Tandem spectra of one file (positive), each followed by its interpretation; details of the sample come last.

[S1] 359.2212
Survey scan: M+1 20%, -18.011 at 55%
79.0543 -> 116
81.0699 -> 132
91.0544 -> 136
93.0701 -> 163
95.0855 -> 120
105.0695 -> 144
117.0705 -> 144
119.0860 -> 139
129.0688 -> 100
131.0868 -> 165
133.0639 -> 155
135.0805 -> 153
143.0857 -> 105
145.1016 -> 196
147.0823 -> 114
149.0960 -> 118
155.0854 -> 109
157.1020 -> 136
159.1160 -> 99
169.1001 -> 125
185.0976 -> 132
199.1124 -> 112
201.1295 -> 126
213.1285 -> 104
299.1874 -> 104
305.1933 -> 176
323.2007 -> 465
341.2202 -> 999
Ion formula C22H31O4+; adduct and structure open. RT 10.6 min. CE 32.
Peak assignments: 323.2007 C22H27O2+ loss of 2 H2O; 213.1285 C15H17O+ loss of C7H14O3; 199.1124 C14H15O+ loss of C8H16O3; 159.1160 C12H15+; 157.1020 C12H13+; 155.0854 C12H11+; 149.0960 C10H13O+; 145.1016 C11H13+; 143.0857 C11H11+; 135.0805 C9H11O+; 133.0639 C9H9O+; 119.0860 C9H11+; 117.0705 C9H9+; 105.0695 C8H9+; 95.0855 C7H11+; 93.0701 C7H9+; 91.0544 C7H7+; 81.0699 C6H9+; 79.0543 C6H7+

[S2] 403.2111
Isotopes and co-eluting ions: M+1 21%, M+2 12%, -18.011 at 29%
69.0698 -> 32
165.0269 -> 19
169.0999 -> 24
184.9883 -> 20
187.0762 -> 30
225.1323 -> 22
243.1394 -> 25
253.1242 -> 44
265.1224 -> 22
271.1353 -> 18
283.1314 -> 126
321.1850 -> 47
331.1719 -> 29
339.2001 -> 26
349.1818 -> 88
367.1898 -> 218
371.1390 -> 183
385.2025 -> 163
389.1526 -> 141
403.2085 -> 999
Mass differences fit 2 H2O to 367.1898. By mass alone: 69.0698 C5H9+. Formula: undetermined. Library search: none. RT 10.6 min. CE 32.

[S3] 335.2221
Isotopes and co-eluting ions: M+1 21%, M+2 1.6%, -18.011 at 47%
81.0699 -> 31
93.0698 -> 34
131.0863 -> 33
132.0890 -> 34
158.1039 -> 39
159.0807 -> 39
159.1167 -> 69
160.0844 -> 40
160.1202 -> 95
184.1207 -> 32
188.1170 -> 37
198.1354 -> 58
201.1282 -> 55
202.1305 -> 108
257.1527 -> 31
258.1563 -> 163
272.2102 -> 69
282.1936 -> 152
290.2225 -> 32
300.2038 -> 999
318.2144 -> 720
Ion formula probably C20H31O4+. This spectrum alone may not be enough to confirm it. Some main peaks are unassigned, so the spectrum may be mixed. RT 10.6 min. CE 32.

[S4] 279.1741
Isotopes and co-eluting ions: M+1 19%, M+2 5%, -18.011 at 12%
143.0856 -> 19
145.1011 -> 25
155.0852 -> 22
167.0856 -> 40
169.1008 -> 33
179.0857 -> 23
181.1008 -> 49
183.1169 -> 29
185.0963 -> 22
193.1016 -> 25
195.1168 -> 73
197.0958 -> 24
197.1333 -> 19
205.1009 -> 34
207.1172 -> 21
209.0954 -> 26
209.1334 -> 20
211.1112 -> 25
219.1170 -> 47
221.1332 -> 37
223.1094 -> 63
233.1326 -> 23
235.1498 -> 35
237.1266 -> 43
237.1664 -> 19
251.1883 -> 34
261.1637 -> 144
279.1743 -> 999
Tentatively the lipid FA 20:8 (C20H24O2, [M+H-H2O]+). RT 10.6 min. CE 32.
Peak assignments: 279.1743 C20H23O+ (precursor); 261.1637 C20H21+ loss of H2O; 237.1266 C17H17O+ loss of C3H6; 233.1326 C18H17+ loss of C2H6O; 221.1332 C17H17+ loss of C3H6O; 219.1170 C17H15+ loss of C3H8O; 211.1112 C15H15O+ loss of C5H8; 209.1334 C16H17+ loss of C4H6O; 209.0954 C15H13O+ loss of C5H10; 207.1172 C16H15+ loss of C4H8O; 205.1009 C16H13+ loss of C4H10O; 197.1333 C15H17+ loss of C5H6O; 197.0958 C14H13O+ loss of C6H10; 195.1168 C15H15+ loss of C5H8O; 193.1016 C15H13+ loss of C5H10O; 185.0963 C13H13O+ loss of C7H10; 183.1169 C14H15+ loss of C6H8O; 181.1008 C14H13+ loss of C6H10O; 179.0857 C14H11+ loss of C6H12O; 169.1008 C13H13+ loss of C7H10O; 167.0856 C13H11+ loss of C7H12O; 155.0852 C12H11+ loss of C8H12O; 145.1011 C11H13+ loss of C9H10O; 143.0856 C11H11+ loss of C9H12O

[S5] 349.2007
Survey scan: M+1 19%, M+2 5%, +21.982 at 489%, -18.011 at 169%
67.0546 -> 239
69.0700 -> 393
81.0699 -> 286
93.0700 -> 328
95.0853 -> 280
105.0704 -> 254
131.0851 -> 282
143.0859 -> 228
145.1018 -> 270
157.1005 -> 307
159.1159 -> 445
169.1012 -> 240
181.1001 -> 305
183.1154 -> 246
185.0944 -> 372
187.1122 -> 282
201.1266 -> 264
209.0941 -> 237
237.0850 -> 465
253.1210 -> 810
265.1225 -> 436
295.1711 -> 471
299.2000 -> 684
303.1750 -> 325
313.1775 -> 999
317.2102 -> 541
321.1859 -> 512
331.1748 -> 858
Ion formula probably C20H29O5+. RT 10.6 min. CE 32.

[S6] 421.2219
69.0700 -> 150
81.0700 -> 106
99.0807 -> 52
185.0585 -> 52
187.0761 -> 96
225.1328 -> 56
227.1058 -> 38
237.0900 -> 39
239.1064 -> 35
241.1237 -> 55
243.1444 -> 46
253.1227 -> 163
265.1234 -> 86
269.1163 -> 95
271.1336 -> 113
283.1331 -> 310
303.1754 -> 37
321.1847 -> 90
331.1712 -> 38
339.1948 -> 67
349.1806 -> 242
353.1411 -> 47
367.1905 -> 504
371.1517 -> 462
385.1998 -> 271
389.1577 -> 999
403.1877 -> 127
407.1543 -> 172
Ion formula C23H33O7+; adduct and structure open. Some main peaks are unassigned, so the spectrum may be mixed. The spectrum may be mixed. RT 10.5 min. CE 32.

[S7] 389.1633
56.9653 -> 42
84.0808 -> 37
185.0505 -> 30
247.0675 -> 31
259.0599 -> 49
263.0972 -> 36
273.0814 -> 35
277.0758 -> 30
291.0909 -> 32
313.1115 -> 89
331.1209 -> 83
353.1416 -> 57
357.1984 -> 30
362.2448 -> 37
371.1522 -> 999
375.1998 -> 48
Likely metal adduct ion. The spectrum may be mixed. RT 10.6 min. CE 32.

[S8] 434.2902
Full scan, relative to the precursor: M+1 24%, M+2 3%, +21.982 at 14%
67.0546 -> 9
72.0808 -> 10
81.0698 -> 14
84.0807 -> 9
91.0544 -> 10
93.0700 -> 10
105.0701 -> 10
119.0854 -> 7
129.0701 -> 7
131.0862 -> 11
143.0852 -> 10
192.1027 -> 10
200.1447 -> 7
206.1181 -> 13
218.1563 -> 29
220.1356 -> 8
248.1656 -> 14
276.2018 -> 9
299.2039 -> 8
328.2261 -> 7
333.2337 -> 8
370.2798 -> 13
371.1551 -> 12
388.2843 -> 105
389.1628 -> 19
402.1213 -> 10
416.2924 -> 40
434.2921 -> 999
C25H40NO5+; most likely C25H39NO5 as [M+H]+. No structure assigned. RT 10.5 min. CE 32.
Peak assignments: 434.2921 C25H40NO5+ (precursor); 388.2843 C24H38NO3+ loss of CH2O2; 328.2261 C21H30NO2+ loss of C4H10O3; 248.1656 C15H22NO2+ loss of C10H18O3; 206.1181 C12H16NO2+; 192.1027 C11H14NO2+; 143.0852 C11H11+; 131.0862 C10H11+; 129.0701 C10H9+; 119.0854 C9H11+; 105.0701 C8H9+; 93.0700 C7H9+; 91.0544 C7H7+; 84.0807 C5H10N+; 81.0698 C6H9+; 72.0808 C4H10N+; 67.0546 C5H7+

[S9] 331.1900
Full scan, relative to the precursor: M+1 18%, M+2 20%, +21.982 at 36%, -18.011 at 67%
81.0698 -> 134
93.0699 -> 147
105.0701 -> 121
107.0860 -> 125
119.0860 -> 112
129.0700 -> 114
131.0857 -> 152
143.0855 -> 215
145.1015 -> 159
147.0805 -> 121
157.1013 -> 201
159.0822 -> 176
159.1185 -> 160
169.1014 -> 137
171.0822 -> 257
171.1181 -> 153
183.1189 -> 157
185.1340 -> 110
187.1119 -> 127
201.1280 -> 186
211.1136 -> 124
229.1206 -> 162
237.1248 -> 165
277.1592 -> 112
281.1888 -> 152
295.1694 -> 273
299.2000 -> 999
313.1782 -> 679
Ion formula C20H27O4+; adduct and structure open. RT 10.6 min. CE 32.

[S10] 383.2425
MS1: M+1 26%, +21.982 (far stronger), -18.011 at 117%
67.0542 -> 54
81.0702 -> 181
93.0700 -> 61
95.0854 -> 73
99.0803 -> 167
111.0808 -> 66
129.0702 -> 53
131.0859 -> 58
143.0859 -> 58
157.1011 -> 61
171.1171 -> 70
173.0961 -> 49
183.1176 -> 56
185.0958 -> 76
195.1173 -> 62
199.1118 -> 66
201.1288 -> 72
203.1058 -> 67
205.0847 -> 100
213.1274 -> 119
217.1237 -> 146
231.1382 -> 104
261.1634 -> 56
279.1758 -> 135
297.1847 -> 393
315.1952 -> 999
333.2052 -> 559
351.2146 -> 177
C21H35O6+; most likely C21H34O6 as [M+H]+. No structure assigned. RT 10.6 min. CE 32.
Peak assignments: 333.2052 C20H29O4+ loss of CH6O2; 315.1952 C20H27O3+ loss of CH8O3; 297.1847 C20H25O2+ loss of CH10O4; 199.1118 C14H15O+ loss of C7H20O5; 195.1173 C15H15+ loss of C6H20O6; 185.0958 C13H13O+ loss of C8H22O5; 183.1176 C14H15+; 173.0961 C12H13O+; 171.1171 C13H15+; 157.1011 C12H13+; 143.0859 C11H11+; 131.0859 C10H11+; 129.0702 C10H9+; 111.0808 C7H11O+; 99.0803 C6H11O+; 95.0854 C7H11+; 93.0700 C7H9+; 81.0702 C6H9+; 67.0542 C5H7+

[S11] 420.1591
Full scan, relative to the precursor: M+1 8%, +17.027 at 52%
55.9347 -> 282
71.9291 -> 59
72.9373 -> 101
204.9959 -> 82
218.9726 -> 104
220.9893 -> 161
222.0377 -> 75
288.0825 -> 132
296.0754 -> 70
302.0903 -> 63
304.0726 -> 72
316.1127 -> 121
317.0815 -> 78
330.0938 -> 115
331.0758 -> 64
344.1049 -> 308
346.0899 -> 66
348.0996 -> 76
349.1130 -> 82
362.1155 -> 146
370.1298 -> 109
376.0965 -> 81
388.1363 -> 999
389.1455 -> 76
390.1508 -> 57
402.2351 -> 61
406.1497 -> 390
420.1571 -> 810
Likely iron adduct ion: FeC18H35NO4Cl+. A better scan would help confirm this. RT 10.6 min. CE 32.

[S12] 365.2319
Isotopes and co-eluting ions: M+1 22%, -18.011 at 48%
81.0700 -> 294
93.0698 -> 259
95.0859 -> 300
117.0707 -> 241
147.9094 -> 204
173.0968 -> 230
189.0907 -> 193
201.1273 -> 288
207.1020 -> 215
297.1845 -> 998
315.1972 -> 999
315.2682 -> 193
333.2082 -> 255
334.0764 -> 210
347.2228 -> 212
Ion formula C21H33O5+; adduct and structure open. RT 10.6 min. CE 32.
Peak assignments: 347.2228 C21H31O4+ loss of H2O; 297.1845 C20H25O2+ loss of CH8O3; 207.1020 C12H15O3+ loss of C9H18O2; 201.1273 C14H17O+ loss of C7H16O4; 189.0907 C12H13O2+ loss of C9H20O3; 173.0968 C12H13O+ loss of C9H20O4; 117.0707 C9H9+; 95.0859 C7H11+; 93.0698 C7H9+; 81.0700 C6H9+

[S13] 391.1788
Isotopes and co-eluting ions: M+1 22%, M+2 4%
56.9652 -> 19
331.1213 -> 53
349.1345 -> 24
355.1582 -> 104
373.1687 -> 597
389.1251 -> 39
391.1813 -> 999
Likely metal adduct ion. RT 10.6 min. CE 32.

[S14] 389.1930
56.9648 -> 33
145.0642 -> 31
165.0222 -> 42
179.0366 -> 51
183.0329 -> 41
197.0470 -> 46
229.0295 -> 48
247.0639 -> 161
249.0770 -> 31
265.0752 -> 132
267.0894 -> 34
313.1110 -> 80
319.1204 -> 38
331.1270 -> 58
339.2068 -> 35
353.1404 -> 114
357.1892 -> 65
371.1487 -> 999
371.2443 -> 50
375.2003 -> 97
Ion formula probably C20H30NaO6+. Another ion of the same compound would help confirm this. The spectrum may be mixed. RT 10.6 min. CE 32.

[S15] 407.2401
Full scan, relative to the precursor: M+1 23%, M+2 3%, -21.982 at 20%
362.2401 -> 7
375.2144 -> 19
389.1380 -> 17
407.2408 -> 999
Ion formula probably C21H36NaO6+. RT 10.6 min. CE 32.

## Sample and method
Organism: Homo sapiens
Mass spectrometer: Thermo Q Exactive HF-X Orbitrap
Preparation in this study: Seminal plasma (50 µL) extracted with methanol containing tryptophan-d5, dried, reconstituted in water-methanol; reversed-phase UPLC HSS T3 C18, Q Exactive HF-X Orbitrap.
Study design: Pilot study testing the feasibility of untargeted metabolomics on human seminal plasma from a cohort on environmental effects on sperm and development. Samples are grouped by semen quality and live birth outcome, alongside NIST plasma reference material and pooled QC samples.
Material: seminal plasma
Birth outcome: Not-live birth
Clinical group: low semen quality
Dataset: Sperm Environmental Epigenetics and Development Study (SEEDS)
